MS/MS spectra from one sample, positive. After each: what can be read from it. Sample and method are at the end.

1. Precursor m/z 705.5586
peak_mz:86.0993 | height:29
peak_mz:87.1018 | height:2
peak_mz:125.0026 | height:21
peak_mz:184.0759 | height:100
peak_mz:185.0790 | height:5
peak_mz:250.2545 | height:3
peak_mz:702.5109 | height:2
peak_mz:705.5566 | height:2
C38H78N2O7P+; most likely C38H77N2O7P as [M+H]+. No structure assigned. Retention time: 4.9 min.
Annotated peaks: m/z 705.5566 C38H78N2O7P+ (precursor); m/z 184.0759 C12H10NO+

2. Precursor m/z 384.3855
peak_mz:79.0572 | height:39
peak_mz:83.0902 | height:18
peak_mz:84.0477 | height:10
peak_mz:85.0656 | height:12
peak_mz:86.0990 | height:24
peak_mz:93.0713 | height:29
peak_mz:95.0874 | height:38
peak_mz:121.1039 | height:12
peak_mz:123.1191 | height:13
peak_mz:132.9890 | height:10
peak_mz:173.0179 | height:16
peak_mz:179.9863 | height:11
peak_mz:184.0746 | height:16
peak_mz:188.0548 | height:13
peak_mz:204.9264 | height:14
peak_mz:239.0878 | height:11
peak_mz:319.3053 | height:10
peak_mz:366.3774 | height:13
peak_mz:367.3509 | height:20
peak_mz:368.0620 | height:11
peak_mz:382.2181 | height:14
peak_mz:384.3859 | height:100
Mass differences fit H2O to 366.3774. By mass alone: 93.0713 C7H9+, 85.0656 C5H9O+. Retention time: 4.9 min.

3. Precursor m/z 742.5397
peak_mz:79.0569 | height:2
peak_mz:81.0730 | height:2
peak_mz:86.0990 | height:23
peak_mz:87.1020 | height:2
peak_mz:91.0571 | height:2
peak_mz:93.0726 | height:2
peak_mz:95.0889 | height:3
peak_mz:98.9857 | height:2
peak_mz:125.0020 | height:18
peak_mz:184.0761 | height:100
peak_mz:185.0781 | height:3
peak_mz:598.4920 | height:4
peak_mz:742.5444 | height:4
Candidate ion formulas, none certain: C39H78NNaO8P+ (60% of fragment height). Retention time: 5.2 min.

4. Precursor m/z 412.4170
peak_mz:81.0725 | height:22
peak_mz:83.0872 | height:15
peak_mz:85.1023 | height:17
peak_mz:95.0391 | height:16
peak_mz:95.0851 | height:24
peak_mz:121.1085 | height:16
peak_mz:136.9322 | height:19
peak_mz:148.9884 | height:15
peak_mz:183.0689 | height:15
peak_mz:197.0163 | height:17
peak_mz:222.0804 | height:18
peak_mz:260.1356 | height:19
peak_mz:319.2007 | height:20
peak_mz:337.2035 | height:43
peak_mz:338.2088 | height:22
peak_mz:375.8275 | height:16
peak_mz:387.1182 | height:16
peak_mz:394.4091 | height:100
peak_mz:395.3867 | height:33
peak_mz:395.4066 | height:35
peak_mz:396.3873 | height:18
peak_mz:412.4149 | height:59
Best ion formula, uncertain: C26H54NO2+. Some main peaks are unassigned, so the spectrum may be mixed. Retention time: 5.4 min.

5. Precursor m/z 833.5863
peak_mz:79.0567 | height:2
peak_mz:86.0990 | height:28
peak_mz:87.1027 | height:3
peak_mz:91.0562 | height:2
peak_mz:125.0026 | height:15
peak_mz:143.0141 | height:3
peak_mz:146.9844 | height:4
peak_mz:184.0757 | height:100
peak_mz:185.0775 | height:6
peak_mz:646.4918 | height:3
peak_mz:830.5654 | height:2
Probably PC 40:7, C48H82NO8P, as [M+H]+. The selected precursor is its M+1 isotope peak. Retention time: 5.5 min.

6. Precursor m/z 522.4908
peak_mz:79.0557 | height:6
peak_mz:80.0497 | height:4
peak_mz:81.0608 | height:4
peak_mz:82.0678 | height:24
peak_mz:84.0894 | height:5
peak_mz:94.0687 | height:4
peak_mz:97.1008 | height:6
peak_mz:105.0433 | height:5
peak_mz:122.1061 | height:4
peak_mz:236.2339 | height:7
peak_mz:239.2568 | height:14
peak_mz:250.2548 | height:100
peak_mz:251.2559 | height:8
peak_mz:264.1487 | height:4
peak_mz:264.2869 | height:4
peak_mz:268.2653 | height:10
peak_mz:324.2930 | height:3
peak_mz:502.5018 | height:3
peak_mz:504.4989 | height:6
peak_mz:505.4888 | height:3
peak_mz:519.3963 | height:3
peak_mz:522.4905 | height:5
By mass alone: 97.1008 C7H13+, 79.0557 C6H7+. Candidate ion formulas, none certain: C33H64NO3+ (43% of fragment height). Retention time: 5.6 min.

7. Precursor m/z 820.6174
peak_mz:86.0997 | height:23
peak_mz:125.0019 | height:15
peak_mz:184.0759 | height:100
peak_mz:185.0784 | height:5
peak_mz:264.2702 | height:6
C48H87NO7P+; most likely C48H86NO7P as [M+H]+. No structure assigned. Class: Glycerophospholipids. This scan alone may not settle the call. Retention time: 6.5 min.
Annotated peaks: m/z 264.2702 C18H34N+; m/z 184.0759 C12H10NO+

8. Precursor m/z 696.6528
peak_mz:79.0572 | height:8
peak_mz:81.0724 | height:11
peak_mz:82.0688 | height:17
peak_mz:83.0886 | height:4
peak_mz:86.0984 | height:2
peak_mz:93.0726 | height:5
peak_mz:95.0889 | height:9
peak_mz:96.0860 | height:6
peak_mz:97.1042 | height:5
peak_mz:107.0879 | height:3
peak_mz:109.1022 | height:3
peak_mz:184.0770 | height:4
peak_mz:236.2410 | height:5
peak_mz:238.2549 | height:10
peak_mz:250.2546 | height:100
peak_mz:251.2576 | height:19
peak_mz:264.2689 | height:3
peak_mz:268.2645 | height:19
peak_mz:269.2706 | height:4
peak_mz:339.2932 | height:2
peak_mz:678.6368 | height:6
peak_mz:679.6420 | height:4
C43H86NO5+; most likely C43H85NO5 as [M+H]+. No structure assigned. Retention time: 6.7 min.
Annotated peaks: m/z 678.6368 C43H84NO4+ loss of H2O; m/z 268.2645 C17H34NO+; m/z 250.2546 C17H32N+; m/z 238.2549 C16H32N+

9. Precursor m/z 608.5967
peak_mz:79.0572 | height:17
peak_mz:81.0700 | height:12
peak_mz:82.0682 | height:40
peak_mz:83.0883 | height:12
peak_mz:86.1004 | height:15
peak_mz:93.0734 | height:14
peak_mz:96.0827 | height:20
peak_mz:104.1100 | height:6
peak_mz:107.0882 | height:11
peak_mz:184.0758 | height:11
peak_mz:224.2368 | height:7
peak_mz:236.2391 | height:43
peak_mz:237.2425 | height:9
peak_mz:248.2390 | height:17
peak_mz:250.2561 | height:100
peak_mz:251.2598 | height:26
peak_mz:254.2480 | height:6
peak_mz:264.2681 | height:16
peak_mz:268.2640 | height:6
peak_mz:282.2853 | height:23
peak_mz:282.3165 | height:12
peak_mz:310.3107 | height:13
Ion formula C39H78NO3+; adduct and structure open. Some main peaks are unassigned, so the spectrum may be mixed. Retention time: 6.7 min.

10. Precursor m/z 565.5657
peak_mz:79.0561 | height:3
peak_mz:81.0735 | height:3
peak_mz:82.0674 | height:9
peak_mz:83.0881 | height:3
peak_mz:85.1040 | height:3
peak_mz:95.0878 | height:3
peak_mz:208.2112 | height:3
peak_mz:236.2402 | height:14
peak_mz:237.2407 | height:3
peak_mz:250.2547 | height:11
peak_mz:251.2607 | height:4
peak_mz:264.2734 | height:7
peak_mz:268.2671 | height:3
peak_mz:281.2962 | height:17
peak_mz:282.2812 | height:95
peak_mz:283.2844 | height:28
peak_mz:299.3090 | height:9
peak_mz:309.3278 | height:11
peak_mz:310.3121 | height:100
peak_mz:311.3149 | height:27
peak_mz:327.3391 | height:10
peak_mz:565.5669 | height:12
[M+H]+ of C36H72N2O2; probably N-[2-(hexadecanoylamino)ethyl]octadecanamide, CCCCCCCCCCCCCCCCCC(=O)NCCNC(=O)CCCCCCCCCCCCCCC or a near isomer. Retention time: 6.7 min.
Annotated peaks: m/z 565.5669 C36H73N2O2+ (precursor); m/z 327.3391 C20H43N2O+; m/z 310.3121 C20H40NO+; m/z 309.3278 C20H41N2+; m/z 282.2812 C18H36NO+; m/z 281.2962 C18H37N2+; m/z 250.2547 C17H32N+
Candidates for C36H72N2O2 [M+H]+, with the chance of each: N-[2-(hexadecanoylamino)ethyl]octadecanamide, CCCCCCCCCCCCCCCCCC(=O)NCCNC(=O)CCCCCCCCCCCCCCC: 0.72; none of these: 0.28

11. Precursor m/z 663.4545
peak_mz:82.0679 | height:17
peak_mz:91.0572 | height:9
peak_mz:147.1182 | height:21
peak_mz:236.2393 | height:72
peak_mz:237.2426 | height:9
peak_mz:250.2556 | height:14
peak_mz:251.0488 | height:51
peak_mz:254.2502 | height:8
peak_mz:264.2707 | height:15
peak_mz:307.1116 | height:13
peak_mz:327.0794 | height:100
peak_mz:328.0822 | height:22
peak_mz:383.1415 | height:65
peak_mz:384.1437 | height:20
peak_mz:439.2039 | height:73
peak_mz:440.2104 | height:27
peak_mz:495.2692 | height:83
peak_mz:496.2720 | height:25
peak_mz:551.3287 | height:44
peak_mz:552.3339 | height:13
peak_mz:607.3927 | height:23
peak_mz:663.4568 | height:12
[M+H]+ of C42H63O4P; a weak lead is Tris(2,4-di-tert-butylphenyl)phosphate, CC(C)(C)c1ccc(OP(=O)(Oc2ccc(C(C)(C)C)cc2C(C)(C)C)Oc2ccc(C(C)(C)C)cc2C(C)(C)C)c(C(C)(C)C)c1 or something close to it. Retention time: 7.1 min.
Annotated peaks: m/z 663.4568 C42H64O4P+ (precursor); m/z 607.3927 C38H56O4P+ loss of C4H8; m/z 551.3287 C34H48O4P+; m/z 495.2692 C30H40O4P+; m/z 440.2104 C26H33O4P+•; m/z 439.2039 C26H32O4P+; m/z 383.1415 C22H24O4P+; m/z 147.1182 C11H15+
Candidates for C42H63O4P [M+H]+, with the chance of each: Tris(2,4-di-tert-butylphenyl)phosphate, CC(C)(C)c1ccc(OP(=O)(Oc2ccc(C(C)(C)C)cc2C(C)(C)C)Oc2ccc(C(C)(C)C)cc2C(C)(C)C)c(C(C)(C)C)c1: 0.36; none of these: 0.64

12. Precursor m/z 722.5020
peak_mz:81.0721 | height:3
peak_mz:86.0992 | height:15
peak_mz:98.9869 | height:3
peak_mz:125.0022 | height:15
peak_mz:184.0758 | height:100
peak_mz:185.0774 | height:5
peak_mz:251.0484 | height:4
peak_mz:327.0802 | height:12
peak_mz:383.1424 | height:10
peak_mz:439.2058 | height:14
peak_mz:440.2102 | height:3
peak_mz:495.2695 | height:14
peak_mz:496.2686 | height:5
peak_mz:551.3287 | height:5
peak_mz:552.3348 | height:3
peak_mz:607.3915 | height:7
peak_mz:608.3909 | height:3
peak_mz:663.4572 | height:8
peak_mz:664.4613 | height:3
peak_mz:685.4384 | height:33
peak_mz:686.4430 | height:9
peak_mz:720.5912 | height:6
Probably PC 29:1;O2, C37H72NO10P, as [M+H]+. Retention time: 7.2 min.
Annotated peaks: m/z 663.4572 C35H68O9P+ loss of C2H5NO; m/z 496.2686 C22H43NO9P+; m/z 495.2695 C23H44O9P+; m/z 184.0758 C12H10NO+

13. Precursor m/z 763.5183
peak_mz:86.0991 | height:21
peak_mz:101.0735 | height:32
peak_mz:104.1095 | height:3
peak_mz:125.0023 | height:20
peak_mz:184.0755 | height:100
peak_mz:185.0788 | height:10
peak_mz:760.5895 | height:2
Best ion formula, uncertain: C39H76N2O10P+. This ion alone may not settle the call. Retention time: 7.2 min.
Annotated peaks: m/z 184.0755 C12H10NO+

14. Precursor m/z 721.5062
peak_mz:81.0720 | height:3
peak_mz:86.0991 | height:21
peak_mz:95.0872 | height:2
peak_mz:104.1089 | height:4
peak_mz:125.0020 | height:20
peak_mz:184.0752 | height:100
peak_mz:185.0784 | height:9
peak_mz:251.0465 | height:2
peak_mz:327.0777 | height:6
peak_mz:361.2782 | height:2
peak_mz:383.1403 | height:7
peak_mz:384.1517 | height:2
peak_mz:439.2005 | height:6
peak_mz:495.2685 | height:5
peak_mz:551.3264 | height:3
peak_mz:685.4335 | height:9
Best ion formula, uncertain: C44H70N2O4P+. This ion alone may not settle the call. Retention time: 7.2 min.
Annotated peaks: m/z 495.2685 C30H40O4P+; m/z 184.0752 C12H10NO+

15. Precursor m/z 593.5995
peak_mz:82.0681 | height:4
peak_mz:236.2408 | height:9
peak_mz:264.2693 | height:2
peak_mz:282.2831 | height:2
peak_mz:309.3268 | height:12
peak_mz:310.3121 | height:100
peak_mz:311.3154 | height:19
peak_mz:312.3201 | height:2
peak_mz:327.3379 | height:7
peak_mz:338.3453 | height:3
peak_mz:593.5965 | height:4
Candidate ion formulas, none certain: C38H77N2O2+ (49% of fragment height). Retention time: 7.3 min.

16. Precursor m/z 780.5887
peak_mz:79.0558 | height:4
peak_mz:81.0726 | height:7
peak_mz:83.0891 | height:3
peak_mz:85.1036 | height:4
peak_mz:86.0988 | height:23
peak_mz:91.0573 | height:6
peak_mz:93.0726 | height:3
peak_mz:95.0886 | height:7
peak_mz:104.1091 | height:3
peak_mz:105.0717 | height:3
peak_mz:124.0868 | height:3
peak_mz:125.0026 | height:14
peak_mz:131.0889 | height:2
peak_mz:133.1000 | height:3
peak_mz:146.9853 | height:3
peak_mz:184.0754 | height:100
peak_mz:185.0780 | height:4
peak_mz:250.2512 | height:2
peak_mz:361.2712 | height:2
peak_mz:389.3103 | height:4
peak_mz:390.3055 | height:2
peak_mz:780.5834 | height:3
Best ion formula, uncertain: C45H83NO7P+. Class: Glycerophospholipids. Retention time: 7.5 min.
Annotated peaks: m/z 780.5834 C45H83NO7P+ (precursor); m/z 184.0754 C12H10NO+

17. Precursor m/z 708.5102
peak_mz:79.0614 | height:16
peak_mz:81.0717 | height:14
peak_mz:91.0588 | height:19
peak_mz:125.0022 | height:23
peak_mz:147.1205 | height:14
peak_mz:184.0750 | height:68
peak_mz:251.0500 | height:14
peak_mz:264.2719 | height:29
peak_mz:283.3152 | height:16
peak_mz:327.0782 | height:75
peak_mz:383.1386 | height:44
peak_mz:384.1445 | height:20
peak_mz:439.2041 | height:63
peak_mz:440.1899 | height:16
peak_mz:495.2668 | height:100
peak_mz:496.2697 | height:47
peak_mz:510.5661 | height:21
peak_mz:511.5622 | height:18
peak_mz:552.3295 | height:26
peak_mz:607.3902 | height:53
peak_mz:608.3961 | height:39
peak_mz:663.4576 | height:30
Mass differences fit C2H7N to 663.4576. Retention time: 7.5 min.

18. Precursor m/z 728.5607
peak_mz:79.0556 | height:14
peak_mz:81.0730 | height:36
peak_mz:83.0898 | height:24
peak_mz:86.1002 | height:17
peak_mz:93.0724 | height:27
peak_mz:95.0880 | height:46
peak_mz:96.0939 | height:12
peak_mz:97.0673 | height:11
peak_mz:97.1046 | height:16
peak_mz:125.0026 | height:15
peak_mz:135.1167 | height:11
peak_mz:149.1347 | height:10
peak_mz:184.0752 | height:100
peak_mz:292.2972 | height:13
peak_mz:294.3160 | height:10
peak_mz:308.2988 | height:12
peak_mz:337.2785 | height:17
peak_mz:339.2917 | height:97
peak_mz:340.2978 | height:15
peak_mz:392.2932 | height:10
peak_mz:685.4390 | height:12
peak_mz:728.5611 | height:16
Best ion formula, uncertain: C41H79NO7P+. Class: Glycerophospholipids. Retention time: 7.6 min.
Annotated peaks: m/z 728.5611 C41H79NO7P+ (precursor); m/z 339.2917 C21H39O3+; m/z 337.2785 C24H35N+•; m/z 294.3160 C20H40N+; m/z 184.0752 C12H10NO+; m/z 135.1167 C10H15+; m/z 79.0556 C6H7+

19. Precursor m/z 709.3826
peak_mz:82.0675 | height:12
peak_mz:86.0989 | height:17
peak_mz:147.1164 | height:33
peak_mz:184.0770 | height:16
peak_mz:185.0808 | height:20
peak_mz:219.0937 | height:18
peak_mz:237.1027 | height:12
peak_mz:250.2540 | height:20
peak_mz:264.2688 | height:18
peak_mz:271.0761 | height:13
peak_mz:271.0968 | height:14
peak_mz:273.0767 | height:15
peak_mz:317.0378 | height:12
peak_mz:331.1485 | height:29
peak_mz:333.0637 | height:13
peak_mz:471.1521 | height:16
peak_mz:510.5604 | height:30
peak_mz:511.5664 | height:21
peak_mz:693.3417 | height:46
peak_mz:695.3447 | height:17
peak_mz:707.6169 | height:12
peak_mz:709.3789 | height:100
No confident match or formula. Retention time: 8.0 min.

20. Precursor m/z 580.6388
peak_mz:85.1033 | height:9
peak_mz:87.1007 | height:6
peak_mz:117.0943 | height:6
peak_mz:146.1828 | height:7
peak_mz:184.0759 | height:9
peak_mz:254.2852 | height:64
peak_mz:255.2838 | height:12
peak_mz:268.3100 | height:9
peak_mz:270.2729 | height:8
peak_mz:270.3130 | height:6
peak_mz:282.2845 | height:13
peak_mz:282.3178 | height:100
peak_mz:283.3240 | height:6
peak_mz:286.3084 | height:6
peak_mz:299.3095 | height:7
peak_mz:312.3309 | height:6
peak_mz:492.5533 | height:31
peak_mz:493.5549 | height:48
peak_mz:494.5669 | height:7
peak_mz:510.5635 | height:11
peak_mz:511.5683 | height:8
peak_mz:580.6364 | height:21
Best ion formula, uncertain: C39H82NO+. This scan alone may not settle the call. Retention time: 8.1 min.
Annotated peaks: m/z 580.6364 C39H82NO+ (precursor); m/z 510.5635 C34H72NO+ loss of C5H10; m/z 494.5669 C34H72N+ loss of C5H10O; m/z 492.5533 C34H70N+ loss of C5H12O; m/z 282.3178 C19H40N+; m/z 254.2852 C17H36N+

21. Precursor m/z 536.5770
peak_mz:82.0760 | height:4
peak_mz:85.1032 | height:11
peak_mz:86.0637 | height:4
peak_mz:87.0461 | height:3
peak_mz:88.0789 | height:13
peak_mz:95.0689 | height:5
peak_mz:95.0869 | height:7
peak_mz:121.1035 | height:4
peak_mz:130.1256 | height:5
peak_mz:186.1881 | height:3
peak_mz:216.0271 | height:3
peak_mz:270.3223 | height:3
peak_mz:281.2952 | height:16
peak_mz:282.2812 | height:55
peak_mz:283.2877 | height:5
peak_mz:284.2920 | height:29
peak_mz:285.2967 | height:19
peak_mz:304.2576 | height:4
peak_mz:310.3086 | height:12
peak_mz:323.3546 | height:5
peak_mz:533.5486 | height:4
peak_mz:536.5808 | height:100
Best ion formula, uncertain: C36H74NO+. Retention time: 8.2 min.

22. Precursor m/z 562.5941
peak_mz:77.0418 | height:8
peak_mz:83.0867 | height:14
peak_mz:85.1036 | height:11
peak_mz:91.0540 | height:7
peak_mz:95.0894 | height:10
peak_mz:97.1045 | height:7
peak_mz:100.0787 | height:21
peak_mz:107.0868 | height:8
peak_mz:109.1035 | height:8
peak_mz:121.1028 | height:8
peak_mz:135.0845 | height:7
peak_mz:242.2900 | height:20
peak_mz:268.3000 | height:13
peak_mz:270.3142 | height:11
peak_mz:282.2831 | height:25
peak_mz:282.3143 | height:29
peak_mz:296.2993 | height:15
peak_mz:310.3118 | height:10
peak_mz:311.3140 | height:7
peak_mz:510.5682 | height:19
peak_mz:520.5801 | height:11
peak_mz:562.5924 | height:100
By mass alone: 107.0868 C8H11+, 91.0540 C7H7+, 83.0867 C6H11+. Commonly read as 91.0540 (benzyl or tropylium), though other structures fit. Retention time: 8.3 min.

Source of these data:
Mass spectrometer: maXis
Study design: Mice were infected with Leishmania major in the footpad, and infected and uninfected footpad tissue was collected to profile host metabolite changes in cutaneous leishmaniasis. Tissue was extracted with aqueous and organic solvents and analysed by untargeted LC-MS/MS.
Sample: run type: pooled QC
Study: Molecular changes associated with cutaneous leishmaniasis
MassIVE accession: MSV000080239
